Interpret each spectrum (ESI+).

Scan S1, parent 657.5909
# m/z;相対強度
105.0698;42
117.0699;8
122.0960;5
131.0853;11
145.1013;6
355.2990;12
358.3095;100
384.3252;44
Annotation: Ion formula probably C42H77N2O3+. Estimated probability 0.65. Eluted at 18.3 min.
Annotated peaks: 384.3252 C26H42NO+; 358.3095 C24H40NO+; 355.2990 C25H39O+; 145.1013 C11H13+; 131.0853 C10H11+; 122.0960 C8H12N+; 117.0699 C9H9+; 105.0698 C8H9+

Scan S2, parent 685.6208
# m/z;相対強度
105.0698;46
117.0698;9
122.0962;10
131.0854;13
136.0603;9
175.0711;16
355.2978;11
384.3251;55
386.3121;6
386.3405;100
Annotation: Ion formula probably C44H81N2O3+. Estimated probability 0.67. Eluted at 18.3 min.
Chance of each structure for C44H80N2O3 [M+H]+: CCCCCCCCCCCCCCCCCC(=O)NCc1cccc(CNC(=O)CCCCCCCCCCC(O)CCCCCC)c1, p=0.15; CCCCCCCCCCCCCCCCCC(=O)NCc1ccc(CNC(=O)CCCCCCCCCCC(O)CCCCCC)cc1 (in silico), p=0.04; not listed, p=0.81
Annotated peaks: 386.3405 C26H44NO+; 384.3251 C26H42NO+; 131.0854 C10H11+; 122.0962 C8H12N+; 117.0698 C9H9+; 105.0698 C8H9+

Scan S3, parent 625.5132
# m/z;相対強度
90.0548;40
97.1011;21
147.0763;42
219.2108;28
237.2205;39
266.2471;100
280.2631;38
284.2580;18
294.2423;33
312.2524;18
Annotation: Small ions: 147.0763 C5H11N2O3+, 97.1011 C7H13+, 90.0548 C3H8NO2+. Formula candidates: C36H69N2O6+, score 0.12. Eluted at 18.3 min.

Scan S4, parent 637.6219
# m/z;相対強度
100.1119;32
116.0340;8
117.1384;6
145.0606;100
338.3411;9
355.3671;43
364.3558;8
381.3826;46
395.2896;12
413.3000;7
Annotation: Formula candidates: C40H81N2O3+, score 0.80. If right, neutral C40H80N2O3, [M+H]+. Under C40H81N2O3+: fragments: 381.3826 C24H49N2O+, 355.3671 C22H47N2O+, 338.3411 C22H44NO+, 145.0606 C5H9N2O3+, 117.1384 C6H17N2+, 116.0340 C4H6NO3+, 100.1119 C6H14N+. Eluted at 18.5 min.

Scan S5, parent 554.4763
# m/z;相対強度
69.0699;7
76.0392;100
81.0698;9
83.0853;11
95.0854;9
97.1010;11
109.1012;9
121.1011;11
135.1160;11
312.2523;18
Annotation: [M+H]+ of C33H63NO5; a weak lead is CC(C)CCCCCCCCCCCC(=O)OC(CCCCCCCCCCC(C)C)CC(=O)NCC(=O)O or something close to it. Likely class: Carboxylic acids and derivatives. Estimated probability 0.52. Eluted at 18.5 min.
Chance of each structure for C33H63NO5 [M+H]+: Topostin B-553, CCCCCCCCCCCCCC(CC(=O)NCC(=O)O)OC(=O)CCCCCCCCCCCC(C)C, p=0.15; CC(C)CCCCCCCCCCCC(=O)OC(CCCCCCCCCCC(C)C)CC(=O)NCC(=O)O, p=0.12; not listed, p=0.73
Annotated peaks: 312.2523 C18H34NO3+; 135.1160 C10H15+; 121.1011 C9H13+; 109.1012 C8H13+; 97.1010 C7H13+; 95.0854 C7H11+; 83.0853 C6H11+; 81.0698 C6H9+; 76.0392 C2H6NO2+; 69.0699 C5H9+

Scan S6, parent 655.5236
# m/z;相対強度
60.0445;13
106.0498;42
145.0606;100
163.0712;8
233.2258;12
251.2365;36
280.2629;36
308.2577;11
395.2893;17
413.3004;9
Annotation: Likely formula C37H70N2O7 ([M+H]+, ion C37H71N2O7+). Estimated probability 0.99. Eluted at 18.5 min.
Chance of each structure for C37H70N2O7 [M+H]+: CC(C)CCCCCCCCCCCC(=O)OC(CCCCCCCCCCCC(C)C)CC(=O)NCC(=O)NC(CO)C(=O)O, p=0.30; NAGlySer 15:0/17:0, CCCCCCCCCCCCCCC(=O)OC(CCCCCCCC)CCCCCCCC(=O)NCC(=O)NC(CO)C(=O)O, p=0.03; not listed, p=0.67
Annotated peaks: 413.3004 C22H41N2O5+; 395.2893 C22H39N2O4+; 308.2577 C19H34NO2+; 280.2629 C18H34NO+; 251.2365 C17H31O+; 233.2258 C17H29+; 163.0712 C5H11N2O4+; 145.0606 C5H9N2O3+; 106.0498 C3H8NO3+; 60.0445 C2H6NO+

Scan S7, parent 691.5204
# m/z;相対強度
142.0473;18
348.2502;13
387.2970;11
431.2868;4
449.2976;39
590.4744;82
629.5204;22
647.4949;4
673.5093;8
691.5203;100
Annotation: Likely formula C38H72N2O7 ([M+Na]+, ion C38H72N2NaO7+). This ion alone may not settle the call. Estimated probability 0.83. Eluted at 18.5 min.
Annotated peaks: 691.5203 precursor; 647.4949 C36H68N2NaO6+ (C2H4O lost); 629.5204 C37H70N2NaO4+ (CH2O3 lost); 590.4744 C34H65NNaO5+; 449.2976 C23H42N2NaO5+; 431.2868 C23H40N2NaO4+; 387.2970 C22H40N2NaO2+; 348.2502 C19H35NNaO3+; 142.0473 C4H9NNaO3+

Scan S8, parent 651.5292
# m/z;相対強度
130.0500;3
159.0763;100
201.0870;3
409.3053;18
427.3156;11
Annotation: Ion formula probably C38H71N2O6+. This ion alone may not settle the call. Estimated probability 0.68. Eluted at 18.5 min.
Annotated peaks: 427.3156 C23H43N2O5+; 409.3053 C23H41N2O4+; 159.0763 C6H11N2O3+

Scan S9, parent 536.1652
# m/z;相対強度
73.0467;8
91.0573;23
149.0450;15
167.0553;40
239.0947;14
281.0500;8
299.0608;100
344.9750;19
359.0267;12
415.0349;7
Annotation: Likely siloxane background ion. Estimated probability 0.95. Eluted at 18.6 min.

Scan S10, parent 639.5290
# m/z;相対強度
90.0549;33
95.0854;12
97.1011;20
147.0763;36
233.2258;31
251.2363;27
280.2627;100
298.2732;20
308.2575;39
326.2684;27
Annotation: Small ions: 147.0763 C5H11N2O3+, 97.1011 C7H13+, 95.0854 C7H11+, 90.0549 C3H8NO2+. Formula candidates: C37H71N2O6+, score 0.17. Eluted at 18.7 min.

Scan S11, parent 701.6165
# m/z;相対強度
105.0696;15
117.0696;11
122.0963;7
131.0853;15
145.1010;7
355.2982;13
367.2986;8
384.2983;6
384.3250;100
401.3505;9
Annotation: Ion formula probably C44H81N2O4+. Estimated probability 0.67. Eluted at 18.8 min.
Chance of each structure for C44H80N2O4 [M+H]+: CCCCCCC(O)CCCCCCCCCCC(=O)NCc1cccc(CNC(=O)CCCCCCCCCCC(O)CCCCCC)c1, p=0.52; not listed, p=0.48
Annotated peaks: 384.3250 C26H42NO+; 367.2986 C26H39O+; 355.2982 C25H39O+; 145.1010 C11H13+; 131.0853 C10H11+; 122.0963 C8H12N+; 117.0696 C9H9+; 105.0696 C8H9+

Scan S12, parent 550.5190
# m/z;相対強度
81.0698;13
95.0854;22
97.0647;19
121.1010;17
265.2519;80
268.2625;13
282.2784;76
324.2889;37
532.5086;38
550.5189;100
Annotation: Tentatively the lipid Cer 35:1;O3 (C35H69NO4, [M+H-H2O]+). Estimated probability 0.59. Eluted at 18.8 min.
Annotated peaks: 550.5189 precursor; 532.5086 C35H66NO2+ (H2O lost); 324.2889 C20H38NO2+; 282.2784 C18H36NO+; 268.2625 C17H34NO+; 265.2519 C18H33O+; 121.1010 C9H13+; 97.0647 C6H9O+; 95.0854 C7H11+; 81.0698 C6H9+

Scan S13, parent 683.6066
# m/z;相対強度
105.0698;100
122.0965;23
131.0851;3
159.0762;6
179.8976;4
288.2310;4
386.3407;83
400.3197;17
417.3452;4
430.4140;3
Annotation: Small ions: 159.0762 C6H11N2O3+, 122.0965 C8H12N+, 105.0698 C8H9+. Formula candidates: C44H79N2O3+, score 0.25. Eluted at 19.0 min.

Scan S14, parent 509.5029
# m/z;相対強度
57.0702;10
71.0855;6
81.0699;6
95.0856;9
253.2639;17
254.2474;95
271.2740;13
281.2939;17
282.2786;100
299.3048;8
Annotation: Likely formula C32H64N2O2 ([M+H]+, ion C32H65N2O2+). Likely class: Fatty Acyls. Estimated probability 0.90. Eluted at 19.0 min.
Chance of each structure for C32H64N2O2 [M+H]+: N-[2-(tetradecanoylamino)ethyl]hexadecanamide, CCCCCCCCCCCCCCCC(=O)NCCNC(=O)CCCCCCCCCCCCC, p=0.50; not listed, p=0.50
Annotated peaks: 299.3048 C18H39N2O+; 282.2786 C18H36NO+; 281.2939 C18H37N2+; 271.2740 C16H35N2O+; 254.2474 C16H32NO+; 253.2639 C16H33N2+; 95.0856 C7H11+; 81.0699 C6H9+; 71.0855 C5H11+; 57.0702 C4H9+

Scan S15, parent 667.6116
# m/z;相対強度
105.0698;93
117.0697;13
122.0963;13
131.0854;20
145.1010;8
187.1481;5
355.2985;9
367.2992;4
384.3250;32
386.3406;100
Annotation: Small ions: 145.1010 C11H13+, 131.0854 C10H11+, 122.0963 C8H12N+, 117.0697 C9H9+, 105.0698 C8H9+. Formula candidates: C44H79N2O2+, score 0.33. Eluted at 19.1 min.

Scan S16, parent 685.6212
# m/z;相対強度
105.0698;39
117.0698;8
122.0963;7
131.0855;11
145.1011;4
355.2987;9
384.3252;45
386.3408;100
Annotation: Ion formula probably C44H81N2O3+. Estimated probability 0.67. Eluted at 19.1 min.
Chance of each structure for C44H80N2O3 [M+H]+: CCCCCCCCCCCCCCCCCC(=O)NCc1cccc(CNC(=O)CCCCCCCCCCC(O)CCCCCC)c1, p=0.15; CCCCCCCCCCCCCCCCCC(=O)NCc1ccc(CNC(=O)CCCCCCCCCCC(O)CCCCCC)cc1 (in silico), p=0.04; not listed, p=0.81
Annotated peaks: 386.3408 C26H44NO+; 384.3252 C26H42NO+; 355.2987 C25H39O+; 145.1011 C11H13+; 131.0855 C10H11+; 122.0963 C8H12N+; 117.0698 C9H9+; 105.0698 C8H9+

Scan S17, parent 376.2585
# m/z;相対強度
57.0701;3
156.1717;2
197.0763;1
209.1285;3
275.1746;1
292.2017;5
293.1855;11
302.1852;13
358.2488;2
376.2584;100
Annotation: [M+H]+ of C21H33N3O3, probably CC(C)(C)C(=O)Nc1cc(NC(=O)C(C)(C)C)cc(NC(=O)C(C)(C)C)c1. Estimated probability 0.75. Eluted at 19.2 min.
Chance of each structure for C21H33N3O3 [M+H]+: CC(C)(C)C(=O)Nc1cc(NC(=O)C(C)(C)C)cc(NC(=O)C(C)(C)C)c1, p=0.75; not listed, p=0.25
Annotated peaks: 376.2584 precursor; 358.2488 C21H32N3O2+ (H2O lost); 302.1852 C17H24N3O2+ (C4H10O lost); 293.1855 C16H25N2O3+ (C5H9N lost); 292.2017 C16H26N3O2+ (C5H8O lost); 275.1746 C16H23N2O2+; 209.1285 C11H17N2O2+; 57.0701 C4H9+

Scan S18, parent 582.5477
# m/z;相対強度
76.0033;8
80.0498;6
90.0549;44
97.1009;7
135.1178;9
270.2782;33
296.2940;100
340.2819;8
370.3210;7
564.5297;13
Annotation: Small ions: 97.1009 C7H13+, 90.0549 C3H8NO2+, 80.0498 C5H6N+. Eluted at 19.2 min.

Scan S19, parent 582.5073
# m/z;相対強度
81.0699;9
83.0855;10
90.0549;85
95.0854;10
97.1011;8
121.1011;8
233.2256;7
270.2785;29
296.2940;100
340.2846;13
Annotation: Formula candidates: C35H68NO5+, score 0.50. Under C35H68NO5+: peaks explained: 340.2846 C20H38NO3+, 296.2940 C19H38NO+, 270.2785 C17H36NO+, 233.2256 C17H29+, 121.1011 C9H13+, 97.1011 C7H13+, 95.0854 C7H11+, 83.0855 C6H11+, 81.0699 C6H9+. Eluted at 19.2 min.

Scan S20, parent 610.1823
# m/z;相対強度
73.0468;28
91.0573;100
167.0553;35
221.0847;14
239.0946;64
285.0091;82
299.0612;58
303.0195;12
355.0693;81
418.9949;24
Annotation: Likely siloxane background ion. Estimated probability 0.95. Eluted at 19.4 min.

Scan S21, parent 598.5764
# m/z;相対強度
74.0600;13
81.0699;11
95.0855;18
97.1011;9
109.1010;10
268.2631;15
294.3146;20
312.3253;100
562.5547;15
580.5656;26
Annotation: Likely formula C37H75NO4 ([M+H]+, ion C37H76NO4+). Estimated probability 0.98. Eluted at 19.4 min.
Annotated peaks: 580.5656 C37H74NO3+ (H2O lost); 562.5547 C37H72NO2+ (2 H2O lost); 312.3253 C20H42NO+; 294.3146 C20H40N+; 268.2631 C17H34NO+; 109.1010 C8H13+; 97.1011 C7H13+; 95.0855 C7H11+; 81.0699 C6H9+; 74.0600 C3H8NO+

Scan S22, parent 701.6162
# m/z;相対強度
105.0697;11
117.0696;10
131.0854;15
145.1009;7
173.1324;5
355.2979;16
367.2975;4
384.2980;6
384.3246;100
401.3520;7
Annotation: Ion formula probably C44H81N2O4+. Estimated probability 0.67. Eluted at 19.6 min.
Chance of each structure for C44H80N2O4 [M+H]+: CCCCCCC(O)CCCCCCCCCCC(=O)NCc1cccc(CNC(=O)CCCCCCCCCCC(O)CCCCCC)c1, p=0.52; not listed, p=0.48
Annotated peaks: 401.3520 C26H45N2O+; 384.3246 C26H42NO+; 173.1324 C13H17+; 145.1009 C11H13+; 131.0854 C10H11+; 117.0696 C9H9+; 105.0697 C8H9+

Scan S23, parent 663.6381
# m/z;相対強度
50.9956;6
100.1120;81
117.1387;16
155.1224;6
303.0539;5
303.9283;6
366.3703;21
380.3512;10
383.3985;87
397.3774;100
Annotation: Small ions: 117.1387 C6H17N2+, 100.1120 C6H14N+. Formula candidates: C42H83N2O3+, score 0.25. Eluted at 19.6 min.

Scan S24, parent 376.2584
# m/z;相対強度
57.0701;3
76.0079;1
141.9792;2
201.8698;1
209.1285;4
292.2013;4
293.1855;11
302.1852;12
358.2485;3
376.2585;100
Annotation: [M+H]+ of C21H33N3O3, probably CC(C)(C)C(=O)Nc1cc(NC(=O)C(C)(C)C)cc(NC(=O)C(C)(C)C)c1. Estimated probability 0.74. Eluted at 19.7 min.
Chance of each structure for C21H33N3O3 [M+H]+: CC(C)(C)C(=O)Nc1cc(NC(=O)C(C)(C)C)cc(NC(=O)C(C)(C)C)c1, p=0.74; not listed, p=0.26
Annotated peaks: 376.2585 precursor; 358.2485 C21H32N3O2+ (H2O lost); 302.1852 C17H24N3O2+ (C4H10O lost); 293.1855 C16H25N2O3+ (C5H9N lost); 292.2013 C16H26N3O2+ (C5H8O lost); 209.1285 C11H17N2O2+; 57.0701 C4H9+

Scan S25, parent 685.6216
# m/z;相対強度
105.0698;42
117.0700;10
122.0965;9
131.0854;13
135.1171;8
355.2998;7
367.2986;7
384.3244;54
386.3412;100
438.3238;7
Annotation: Small ions: 135.1171 C10H15+, 131.0854 C10H11+, 122.0965 C8H12N+, 117.0700 C9H9+, 105.0698 C8H9+. Eluted at 19.8 min.

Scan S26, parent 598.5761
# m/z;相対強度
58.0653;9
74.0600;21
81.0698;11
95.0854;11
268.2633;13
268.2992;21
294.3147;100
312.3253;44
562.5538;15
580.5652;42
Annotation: Likely formula C37H75NO4 ([M+H]+, ion C37H76NO4+). Estimated probability 0.96. Eluted at 19.9 min.
Annotated peaks: 580.5652 C37H74NO3+ (H2O lost); 562.5538 C37H72NO2+ (2 H2O lost); 312.3253 C20H42NO+; 294.3147 C20H40N+; 268.2992 C18H38N+; 268.2633 C17H34NO+; 95.0854 C7H11+; 81.0698 C6H9+; 74.0600 C3H8NO+; 58.0653 C3H8N+

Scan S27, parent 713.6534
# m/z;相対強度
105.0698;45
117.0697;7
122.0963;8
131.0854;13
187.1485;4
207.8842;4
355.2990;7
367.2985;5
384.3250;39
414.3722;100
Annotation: Small ions: 131.0854 C10H11+, 122.0963 C8H12N+, 117.0697 C9H9+, 105.0698 C8H9+. Formula candidates: C46H85N2O3+, score 0.28. Eluted at 20.3 min.

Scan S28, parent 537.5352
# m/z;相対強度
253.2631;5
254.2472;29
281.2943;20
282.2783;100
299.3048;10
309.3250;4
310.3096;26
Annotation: [M+H]+ of C34H68N2O2; a weak lead is N-[2-(hexadecanoylamino)ethyl]hexadecanamide, CCCCCCCCCCCCCCCC(=O)NCCNC(=O)CCCCCCCCCCCCCCC or something close to it. Likely class: Fatty Acyls. Estimated probability 0.57. Eluted at 20.5 min.
Chance of each structure for C34H68N2O2 [M+H]+: N-[2-(hexadecanoylamino)ethyl]hexadecanamide, CCCCCCCCCCCCCCCC(=O)NCCNC(=O)CCCCCCCCCCCCCCC, p=0.57; CCCCCCCCCCCCCCCCCC(=O)NCCNC(=O)CCCCCCCCCCCCC (in silico), p=0.04; not listed, p=0.39
Annotated peaks: 310.3096 C20H40NO+; 299.3048 C18H39N2O+; 282.2783 C18H36NO+; 281.2943 C18H37N2+; 254.2472 C16H32NO+; 253.2631 C16H33N2+

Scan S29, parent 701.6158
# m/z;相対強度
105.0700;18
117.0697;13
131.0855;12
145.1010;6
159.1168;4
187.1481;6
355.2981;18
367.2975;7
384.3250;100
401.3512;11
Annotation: Ion formula probably C44H81N2O4+. Estimated probability 0.67. Eluted at 20.5 min.
Chance of each structure for C44H80N2O4 [M+H]+: CCCCCCC(O)CCCCCCCCCCC(=O)NCc1cccc(CNC(=O)CCCCCCCCCCC(O)CCCCCC)c1, p=0.52; not listed, p=0.48
Annotated peaks: 401.3512 C26H45N2O+; 384.3250 C26H42NO+; 355.2981 C25H39O+; 187.1481 C14H19+; 145.1010 C11H13+; 131.0855 C10H11+; 117.0697 C9H9+; 105.0700 C8H9+

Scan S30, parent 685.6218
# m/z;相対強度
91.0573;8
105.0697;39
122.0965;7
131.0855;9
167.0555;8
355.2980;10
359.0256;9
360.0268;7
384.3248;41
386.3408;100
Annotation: Small ions: 131.0855 C10H11+, 122.0965 C8H12N+, 105.0697 C8H9+. Formula candidates: C44H81N2O3+, score 0.14. Eluted at 20.7 min.

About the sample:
Organism or sample type: Bacteroides thetaiotaomicron
Sample metadata: genotype: wild type; method: positive mode, data-dependent MS2; treatment: alkyne palmitic acid; strain: VPI-5482
Dataset: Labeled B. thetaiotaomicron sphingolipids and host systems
Keywords: Metabolomics, Microbiome
